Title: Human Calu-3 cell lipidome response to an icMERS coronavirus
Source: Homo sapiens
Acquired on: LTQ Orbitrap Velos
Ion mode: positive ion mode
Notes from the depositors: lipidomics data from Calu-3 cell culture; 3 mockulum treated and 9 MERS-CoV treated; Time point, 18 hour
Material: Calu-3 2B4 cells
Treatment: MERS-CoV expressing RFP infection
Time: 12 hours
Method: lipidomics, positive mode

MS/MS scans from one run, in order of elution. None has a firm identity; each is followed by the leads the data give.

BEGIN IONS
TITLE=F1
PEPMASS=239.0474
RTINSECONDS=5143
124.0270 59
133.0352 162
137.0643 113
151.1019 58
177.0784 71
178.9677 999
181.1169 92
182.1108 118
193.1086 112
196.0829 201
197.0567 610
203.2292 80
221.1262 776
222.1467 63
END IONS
Likely inorganic or metal-containing ion. A better scan would help confirm this.

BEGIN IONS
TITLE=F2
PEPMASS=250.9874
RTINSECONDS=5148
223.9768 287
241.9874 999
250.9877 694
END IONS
Likely inorganic or metal-containing ion.

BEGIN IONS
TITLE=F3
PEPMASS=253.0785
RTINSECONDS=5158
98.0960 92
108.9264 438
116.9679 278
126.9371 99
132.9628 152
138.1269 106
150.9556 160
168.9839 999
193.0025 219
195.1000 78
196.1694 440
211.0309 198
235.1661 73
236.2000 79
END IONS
Neutral losses: C3H6 to 211.0309. Fragments with one fitting formula: 98.0960 C6H12N+. Formula: undetermined. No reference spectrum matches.

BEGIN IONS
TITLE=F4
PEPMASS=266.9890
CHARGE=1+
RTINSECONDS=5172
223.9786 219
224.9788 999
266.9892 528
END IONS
Likely inorganic or metal-containing ion.

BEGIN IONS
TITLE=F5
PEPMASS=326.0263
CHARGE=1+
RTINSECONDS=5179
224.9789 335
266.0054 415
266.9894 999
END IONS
Neutral losses: C2H4O2 to 266.0054. Candidate ion formulas, none certain: C14H7F3NO5+, score 0.29; C12H12N3O4S2+, score 0.28. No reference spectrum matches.

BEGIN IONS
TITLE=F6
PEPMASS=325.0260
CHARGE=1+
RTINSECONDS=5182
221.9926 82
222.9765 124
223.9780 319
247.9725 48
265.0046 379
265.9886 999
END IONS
Likely metal adduct ion.

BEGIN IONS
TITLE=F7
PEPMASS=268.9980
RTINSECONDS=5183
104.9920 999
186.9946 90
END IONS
Likely salt cluster ion: C6H9O6Na4+.

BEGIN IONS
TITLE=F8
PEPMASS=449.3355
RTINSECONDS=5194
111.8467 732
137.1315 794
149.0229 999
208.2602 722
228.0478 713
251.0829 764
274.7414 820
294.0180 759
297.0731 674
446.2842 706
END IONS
Ion formula probably C26H45N2O4+. A better scan would help confirm this.

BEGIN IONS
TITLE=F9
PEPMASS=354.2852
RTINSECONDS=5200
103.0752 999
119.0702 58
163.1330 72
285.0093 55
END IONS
Ion formula probably C17H40NO6+.
Assigned peaks: m/z 163.1330 C8H19O3+; m/z 119.0702 C5H11O3+; m/z 103.0752 C5H11O2+
Candidates for C17H36O6 [M+NH4]+, with the chance of each: CCCCOCCOCCOCOCCOCCOCCCC: 47%; not listed: 53%

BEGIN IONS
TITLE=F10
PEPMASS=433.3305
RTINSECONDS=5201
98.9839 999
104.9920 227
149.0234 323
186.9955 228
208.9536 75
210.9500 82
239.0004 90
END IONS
Ion formula probably C27H45O4+. A better scan would help confirm this. Some main peaks are unassigned, so the spectrum may be mixed.

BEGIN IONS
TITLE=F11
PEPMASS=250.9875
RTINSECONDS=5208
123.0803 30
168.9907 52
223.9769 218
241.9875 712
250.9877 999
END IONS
Likely inorganic or metal-containing ion.

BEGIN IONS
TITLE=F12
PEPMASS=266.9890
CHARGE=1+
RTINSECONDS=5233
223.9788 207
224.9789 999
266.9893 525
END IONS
Likely inorganic or metal-containing ion.

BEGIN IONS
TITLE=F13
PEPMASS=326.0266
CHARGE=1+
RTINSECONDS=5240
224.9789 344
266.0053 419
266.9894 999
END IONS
Neutral losses: C2H4O2 to 266.0053. Candidate ion formulas, none certain: C14H7F3NO5+, score 0.36; C12H12N3O4S2+, score 0.08. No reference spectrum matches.

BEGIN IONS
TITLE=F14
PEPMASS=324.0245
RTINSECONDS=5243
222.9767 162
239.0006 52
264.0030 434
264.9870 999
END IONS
Neutral losses: C2H4O2 to 264.0030. Candidate ion formulas, none certain: C8H16KNO8P+, score 0.20. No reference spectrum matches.

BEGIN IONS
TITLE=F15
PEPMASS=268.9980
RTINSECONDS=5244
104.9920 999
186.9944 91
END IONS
Likely salt cluster ion: C6H9O6Na4+.

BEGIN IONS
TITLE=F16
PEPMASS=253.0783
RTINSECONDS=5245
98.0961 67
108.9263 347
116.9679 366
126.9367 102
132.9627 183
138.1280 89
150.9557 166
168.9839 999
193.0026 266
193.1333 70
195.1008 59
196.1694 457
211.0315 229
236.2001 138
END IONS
Neutral losses: C3H6 to 211.0315. Fragments with one fitting formula: 98.0961 C6H12N+. Formula: undetermined. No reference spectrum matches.

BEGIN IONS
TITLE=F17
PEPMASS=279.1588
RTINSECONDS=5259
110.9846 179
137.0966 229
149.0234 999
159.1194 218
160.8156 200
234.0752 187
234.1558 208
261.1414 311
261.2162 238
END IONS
Ion C16H23O4+, likely [M+H]+ of C16H22O4; structure open.

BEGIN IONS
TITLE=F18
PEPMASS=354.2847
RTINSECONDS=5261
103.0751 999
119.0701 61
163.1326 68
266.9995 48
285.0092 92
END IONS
Ion formula probably C17H40NO6+.
Assigned peaks: m/z 163.1326 C8H19O3+; m/z 119.0701 C5H11O3+; m/z 103.0751 C5H11O2+
Candidates for C17H36O6 [M+NH4]+, with the chance of each: CCCCOCCOCCOCOCCOCCOCCCC: 47%; not listed: 53%

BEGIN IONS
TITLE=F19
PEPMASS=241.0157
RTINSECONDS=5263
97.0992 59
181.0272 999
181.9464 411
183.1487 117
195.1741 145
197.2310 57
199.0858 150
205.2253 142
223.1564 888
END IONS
Likely inorganic or metal-containing ion. A better scan would help confirm this.

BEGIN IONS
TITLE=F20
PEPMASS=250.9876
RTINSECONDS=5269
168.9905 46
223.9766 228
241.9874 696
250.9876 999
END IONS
Likely inorganic or metal-containing ion.

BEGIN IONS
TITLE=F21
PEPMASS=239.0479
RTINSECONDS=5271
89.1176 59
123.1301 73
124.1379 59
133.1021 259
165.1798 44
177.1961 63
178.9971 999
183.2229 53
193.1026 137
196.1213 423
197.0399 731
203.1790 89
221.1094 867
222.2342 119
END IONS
Likely inorganic or metal-containing ion. A better scan would help confirm this.

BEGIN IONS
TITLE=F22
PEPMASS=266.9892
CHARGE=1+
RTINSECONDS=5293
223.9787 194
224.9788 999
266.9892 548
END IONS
Likely inorganic or metal-containing ion.

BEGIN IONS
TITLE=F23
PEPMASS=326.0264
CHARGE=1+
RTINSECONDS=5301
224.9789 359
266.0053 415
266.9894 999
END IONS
Neutral losses: C2H4O2 to 266.0053. Candidate ion formulas, none certain: C12H12N3O4S2+, score 0.19. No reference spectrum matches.

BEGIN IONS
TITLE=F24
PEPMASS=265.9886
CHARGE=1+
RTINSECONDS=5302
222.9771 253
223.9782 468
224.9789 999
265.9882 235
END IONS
Likely inorganic or metal-containing ion.

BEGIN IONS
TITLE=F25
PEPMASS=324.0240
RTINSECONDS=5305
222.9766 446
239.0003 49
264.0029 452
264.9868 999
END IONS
Neutral losses: C2H4O2 to 264.0029. Candidate ion formulas, none certain: C11H12NNaO7P+, score 0.46. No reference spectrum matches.

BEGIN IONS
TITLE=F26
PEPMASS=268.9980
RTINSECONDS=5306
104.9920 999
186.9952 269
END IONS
Likely salt cluster ion: C6H9O6Na4+.

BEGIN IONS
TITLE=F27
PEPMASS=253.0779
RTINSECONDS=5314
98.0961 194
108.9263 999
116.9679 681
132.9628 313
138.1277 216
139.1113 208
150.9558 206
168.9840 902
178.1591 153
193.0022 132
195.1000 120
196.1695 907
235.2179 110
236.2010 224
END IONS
Fragments with one fitting formula: 98.0961 C6H12N+. Formula: undetermined. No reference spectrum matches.

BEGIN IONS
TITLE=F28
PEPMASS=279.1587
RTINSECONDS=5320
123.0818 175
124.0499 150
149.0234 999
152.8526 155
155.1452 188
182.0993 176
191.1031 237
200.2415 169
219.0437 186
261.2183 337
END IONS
Ion C16H23O4+, likely [M+H]+ of C16H22O4; structure open.

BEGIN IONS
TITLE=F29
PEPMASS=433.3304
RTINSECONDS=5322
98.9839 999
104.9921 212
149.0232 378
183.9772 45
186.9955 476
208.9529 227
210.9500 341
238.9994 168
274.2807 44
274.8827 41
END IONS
Ion formula probably C27H45O4+. A better scan would help confirm this. Some main peaks are unassigned, so the spectrum may be mixed.
